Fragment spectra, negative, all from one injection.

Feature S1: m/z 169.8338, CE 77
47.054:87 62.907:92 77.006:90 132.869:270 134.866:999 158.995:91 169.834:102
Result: Likely inorganic or metal-containing ion. A better scan would help confirm this. RT 18.3 min.

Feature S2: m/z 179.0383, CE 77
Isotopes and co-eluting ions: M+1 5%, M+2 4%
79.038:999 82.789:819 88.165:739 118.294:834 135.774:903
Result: Tentative composition C6H11O4S-. A better scan would help confirm this. Some main peaks are unassigned, so the spectrum may be mixed. RT 18.3 min.

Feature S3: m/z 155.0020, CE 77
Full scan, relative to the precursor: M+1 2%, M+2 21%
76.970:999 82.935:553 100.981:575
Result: Tentative composition C3H7O5S-. RT 18.3 min.

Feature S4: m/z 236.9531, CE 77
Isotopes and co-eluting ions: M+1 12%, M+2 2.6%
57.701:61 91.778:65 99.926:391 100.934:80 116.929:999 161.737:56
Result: Likely inorganic or metal-containing ion. A better scan would help confirm this. RT 18.3 min.

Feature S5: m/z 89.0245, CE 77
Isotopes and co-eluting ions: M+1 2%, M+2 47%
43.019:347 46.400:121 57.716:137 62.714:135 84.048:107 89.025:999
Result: Ion formula C3H5O3-; adduct and structure open. A better scan would help confirm this. RT 18.3 min.

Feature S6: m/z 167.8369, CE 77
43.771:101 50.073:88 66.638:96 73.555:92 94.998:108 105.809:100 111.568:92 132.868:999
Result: Likely inorganic or metal-containing ion. A better scan would help confirm this. RT 18.3 min.

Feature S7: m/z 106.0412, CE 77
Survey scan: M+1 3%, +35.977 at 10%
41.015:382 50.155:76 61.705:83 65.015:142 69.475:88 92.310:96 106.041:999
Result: Ion C5H4N3-, likely [M-H]- of C5H5N3; structure open. RT 18.3 min.
Peaks: 106.041: precursor; 65.015: C3HN2- (loss of C2H3N)
Candidates for C5H5N3 [M-H]-, with the chance of each: 5-ethynyl-1H-imidazol-2-amine, C#Cc1cnc(N)[nH]1, p=10%; CC(CC#N)=NC#N (in silico), p=4%; something else, p=86%

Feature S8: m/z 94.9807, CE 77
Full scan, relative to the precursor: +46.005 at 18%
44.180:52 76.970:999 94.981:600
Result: Ion formula CH3O3S-; adduct and structure open. A better scan would help confirm this. RT 18.3 min.
Peaks: 94.981: precursor; 76.970: CHO2S- (loss of H2O)
Candidates for CH4O3S [M-H]-, with the chance of each: Methanesulfonic acid, CS(=O)(=O)O, p=26%; C=S(=O)(O)O, p=6%; hydroxymethanesulfinic acid, O=S(O)CO, p=3%; something else, p=65%

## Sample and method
Source: Escherichia coli
Acquired on: Thermo Orbitrap Exploris 240
Run details: material: bacterial cell pellet; time: 4 h; strain: clinical isolate; dose: 4x MIC
Study: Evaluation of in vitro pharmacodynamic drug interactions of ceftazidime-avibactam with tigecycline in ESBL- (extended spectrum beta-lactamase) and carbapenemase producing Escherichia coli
